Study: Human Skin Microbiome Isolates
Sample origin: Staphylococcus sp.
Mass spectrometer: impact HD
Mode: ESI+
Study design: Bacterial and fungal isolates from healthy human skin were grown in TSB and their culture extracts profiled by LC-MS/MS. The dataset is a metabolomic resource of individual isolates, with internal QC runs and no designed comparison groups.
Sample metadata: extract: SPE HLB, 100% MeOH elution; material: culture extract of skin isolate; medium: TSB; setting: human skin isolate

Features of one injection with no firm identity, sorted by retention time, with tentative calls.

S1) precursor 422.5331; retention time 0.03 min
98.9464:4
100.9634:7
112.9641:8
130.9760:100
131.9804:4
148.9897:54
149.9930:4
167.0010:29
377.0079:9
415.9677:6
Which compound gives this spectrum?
Reads as inorganic or metal-containing ion.

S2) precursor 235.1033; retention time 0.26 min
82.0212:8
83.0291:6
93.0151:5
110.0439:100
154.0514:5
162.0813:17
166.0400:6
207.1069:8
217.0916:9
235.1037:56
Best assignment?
Formula candidates: C7H15N4O5+ (12% of fragment height). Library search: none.

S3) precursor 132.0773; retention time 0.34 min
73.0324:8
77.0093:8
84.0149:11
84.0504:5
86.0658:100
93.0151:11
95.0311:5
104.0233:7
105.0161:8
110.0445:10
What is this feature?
C4H10N3O2+; most likely C4H9N3O2 as [M+H]+. No structure assigned. Much of the strong signal is not assigned to this ion.

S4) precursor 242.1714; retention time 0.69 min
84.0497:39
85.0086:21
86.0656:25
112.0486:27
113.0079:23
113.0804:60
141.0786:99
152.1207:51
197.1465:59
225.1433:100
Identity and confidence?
Mass differences fit NH3 to 225.1433. No confident formula. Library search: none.

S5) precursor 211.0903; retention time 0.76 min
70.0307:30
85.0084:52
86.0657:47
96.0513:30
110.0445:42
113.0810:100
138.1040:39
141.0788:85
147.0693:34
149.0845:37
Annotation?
No confident formula. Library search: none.

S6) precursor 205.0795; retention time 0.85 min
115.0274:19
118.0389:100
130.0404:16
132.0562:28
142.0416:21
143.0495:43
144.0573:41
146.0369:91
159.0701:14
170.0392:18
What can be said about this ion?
No confident formula. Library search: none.

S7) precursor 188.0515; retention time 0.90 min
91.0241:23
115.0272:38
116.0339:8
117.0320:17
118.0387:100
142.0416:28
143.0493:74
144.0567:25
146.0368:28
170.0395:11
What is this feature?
Mass differences fit H2O to 170.0395. No confident formula. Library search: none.

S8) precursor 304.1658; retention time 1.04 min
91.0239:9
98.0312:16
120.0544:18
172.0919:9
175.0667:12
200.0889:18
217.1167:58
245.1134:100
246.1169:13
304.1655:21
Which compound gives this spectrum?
Likely magnesium adduct ion: MgC14H29O3Cl+.

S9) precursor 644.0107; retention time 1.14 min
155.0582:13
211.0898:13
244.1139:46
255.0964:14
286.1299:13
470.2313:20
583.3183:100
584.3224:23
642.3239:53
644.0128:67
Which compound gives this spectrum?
No confident formula. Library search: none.

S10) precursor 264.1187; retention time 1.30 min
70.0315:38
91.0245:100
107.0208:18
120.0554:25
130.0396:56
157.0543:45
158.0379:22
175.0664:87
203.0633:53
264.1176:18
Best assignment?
No confident formula. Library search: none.

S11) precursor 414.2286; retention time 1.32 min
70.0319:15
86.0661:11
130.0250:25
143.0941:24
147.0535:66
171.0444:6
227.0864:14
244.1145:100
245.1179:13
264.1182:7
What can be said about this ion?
Likely magnesium adduct ion: MgC18H36N3O4S+.

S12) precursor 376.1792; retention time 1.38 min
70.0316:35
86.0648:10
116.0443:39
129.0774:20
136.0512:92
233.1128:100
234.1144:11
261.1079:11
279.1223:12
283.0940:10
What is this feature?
No confident formula. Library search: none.

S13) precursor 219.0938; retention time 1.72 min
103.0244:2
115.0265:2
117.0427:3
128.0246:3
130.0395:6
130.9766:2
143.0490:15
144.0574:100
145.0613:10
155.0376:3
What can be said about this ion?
Reads as inorganic or metal-containing ion. A better scan would help confirm this.

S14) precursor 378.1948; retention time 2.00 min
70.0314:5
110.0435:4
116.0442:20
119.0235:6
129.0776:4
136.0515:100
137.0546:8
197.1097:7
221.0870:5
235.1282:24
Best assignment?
Likely magnesium adduct ion: MgC11H31N4O7Na+.

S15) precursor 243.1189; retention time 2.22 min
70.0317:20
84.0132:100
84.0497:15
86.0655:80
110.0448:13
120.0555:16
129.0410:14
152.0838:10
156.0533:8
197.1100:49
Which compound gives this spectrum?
No confident formula. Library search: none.

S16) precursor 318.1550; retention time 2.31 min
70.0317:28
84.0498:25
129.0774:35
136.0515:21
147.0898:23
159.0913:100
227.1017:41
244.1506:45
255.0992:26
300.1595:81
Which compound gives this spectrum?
By mass alone: 159.0913 C10H11N2+. No confident formula. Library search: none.

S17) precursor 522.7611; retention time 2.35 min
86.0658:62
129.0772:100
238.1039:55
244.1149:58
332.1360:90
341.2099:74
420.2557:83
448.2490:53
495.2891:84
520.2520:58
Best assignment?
No confident formula. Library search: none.

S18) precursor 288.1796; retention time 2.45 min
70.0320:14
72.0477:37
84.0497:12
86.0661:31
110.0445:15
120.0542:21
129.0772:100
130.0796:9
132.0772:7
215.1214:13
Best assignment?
Likely magnesium adduct ion: MgC13H28O5+.

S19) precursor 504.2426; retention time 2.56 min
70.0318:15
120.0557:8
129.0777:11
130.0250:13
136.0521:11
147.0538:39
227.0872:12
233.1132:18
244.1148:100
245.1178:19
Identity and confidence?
By mass alone: 120.0557 C6H6N3+. No confident formula. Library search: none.

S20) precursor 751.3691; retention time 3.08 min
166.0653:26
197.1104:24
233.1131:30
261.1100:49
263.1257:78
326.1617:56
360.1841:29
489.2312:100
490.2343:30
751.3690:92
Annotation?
Tentative composition C38H51N6O10+. The call may need more than this one scan.
Peaks:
- 751.3690: C38H51N6O10+ precursor
- 489.2312: C19H33N6O9+
- 326.1617: C17H20N5O2+
- 263.1257: C11H15N6O2+
- 261.1100: C11H13N6O2+
- 233.1131: C9H17N2O5+
- 166.0653: C12H8N+
Chance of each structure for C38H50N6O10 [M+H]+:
- CC(C)C(NC(=O)C1CCCN1C(=O)C(N)Cc1ccc(O)cc1)C(=O)NC(CCC(=O)O)C(=O)N1CCCC1C(=O)NC(Cc1ccccc1)C(=O)O (42%)
- something else (58%)

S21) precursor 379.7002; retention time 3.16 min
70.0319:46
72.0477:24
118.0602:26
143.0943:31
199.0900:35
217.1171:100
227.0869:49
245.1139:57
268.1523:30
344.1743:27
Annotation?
No confident formula. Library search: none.

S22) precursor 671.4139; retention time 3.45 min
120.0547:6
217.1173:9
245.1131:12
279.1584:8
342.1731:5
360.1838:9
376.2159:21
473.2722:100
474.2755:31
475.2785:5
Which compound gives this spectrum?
Tentative composition C35H55N6O7+. The call may need more than this one scan.
Peaks:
- 473.2722: C20H37N6O7+
- 279.1584: C16H23O4+
- 245.1131: C10H17N2O5+
- 120.0547: C6H6N3+

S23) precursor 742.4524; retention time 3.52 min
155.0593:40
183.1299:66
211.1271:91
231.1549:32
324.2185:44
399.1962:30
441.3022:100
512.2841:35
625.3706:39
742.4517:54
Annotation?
Tentative composition C38H60N7O8+. The call may need more than this one scan.
Peaks:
- 742.4517: C38H60N7O8+ precursor
- 625.3706: C33H49N6O6+
- 399.1962: C27H27O3+
- 324.2185: C19H26N5+
Chance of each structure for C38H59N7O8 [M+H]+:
- CCC(C)C(NC(=O)C(NC(=O)C1CCCN1C(=O)C(Cc1ccccc1)NC(=O)C1CCCN1C(=O)CN)C(C)CC)C(=O)NC(C(=O)O)C(C)C (13%)
- CCC(C)C(NC(=O)C1CCCN1C(=O)C(Cc1ccccc1)NC(=O)C1CCCN1C(=O)CN)C(=O)NC(CC(C)C)C(=O)NC(C(=O)O)C(C)C (7%)
- something else (80%)

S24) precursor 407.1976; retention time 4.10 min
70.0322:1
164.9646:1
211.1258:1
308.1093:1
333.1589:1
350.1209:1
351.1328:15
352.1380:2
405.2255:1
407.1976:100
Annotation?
Formula candidates: C24H27N2O4+ (30% of fragment height). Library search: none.

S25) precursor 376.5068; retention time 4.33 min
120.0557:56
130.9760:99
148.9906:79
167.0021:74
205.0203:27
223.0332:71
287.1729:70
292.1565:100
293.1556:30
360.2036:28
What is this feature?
Reads as inorganic or metal-containing ion. A better scan would help confirm this.

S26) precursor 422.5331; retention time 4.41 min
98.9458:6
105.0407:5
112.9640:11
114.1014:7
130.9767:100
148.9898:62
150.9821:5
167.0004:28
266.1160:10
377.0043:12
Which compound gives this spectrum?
Reads as inorganic or metal-containing ion.

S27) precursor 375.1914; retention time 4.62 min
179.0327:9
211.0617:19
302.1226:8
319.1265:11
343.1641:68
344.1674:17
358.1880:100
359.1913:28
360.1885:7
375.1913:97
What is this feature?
Tentative composition C20H27N2O5+. This ion alone may not settle the call.
Peaks:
- 375.1913: C20H27N2O5+ precursor
- 358.1880: C20H26N2O4+•
- 343.1641: C19H23N2O4+ loss of CH4O

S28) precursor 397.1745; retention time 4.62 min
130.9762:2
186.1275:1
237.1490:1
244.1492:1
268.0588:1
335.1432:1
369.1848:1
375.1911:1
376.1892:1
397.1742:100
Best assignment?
Tentative composition C20H26N2NaO5+. A better scan would help confirm this.

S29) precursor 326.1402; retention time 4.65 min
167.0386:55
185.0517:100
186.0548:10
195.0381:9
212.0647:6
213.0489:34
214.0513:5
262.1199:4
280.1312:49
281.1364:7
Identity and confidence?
Tentative composition C19H20NO4+. Much of the strong signal is not assigned to this ion.

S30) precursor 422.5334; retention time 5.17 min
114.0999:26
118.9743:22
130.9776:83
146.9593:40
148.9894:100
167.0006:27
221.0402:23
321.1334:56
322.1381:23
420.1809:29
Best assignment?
Reads as inorganic or metal-containing ion. A better scan would help confirm this.
